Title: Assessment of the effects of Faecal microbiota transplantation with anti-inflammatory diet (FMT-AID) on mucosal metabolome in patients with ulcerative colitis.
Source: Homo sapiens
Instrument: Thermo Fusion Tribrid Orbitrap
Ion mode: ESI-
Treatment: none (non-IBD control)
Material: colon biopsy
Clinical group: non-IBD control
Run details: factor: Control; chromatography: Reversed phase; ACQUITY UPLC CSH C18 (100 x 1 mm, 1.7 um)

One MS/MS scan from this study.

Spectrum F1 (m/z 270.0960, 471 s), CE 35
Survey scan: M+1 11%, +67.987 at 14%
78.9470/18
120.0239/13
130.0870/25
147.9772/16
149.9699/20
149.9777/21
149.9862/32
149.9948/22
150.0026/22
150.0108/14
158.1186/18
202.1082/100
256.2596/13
Ion C10H17NNaO6-, likely [M-H+HCOONa]- of C9H17NO4; structure open. Another ion of the same compound would help confirm this. Estimated probability 0.83.
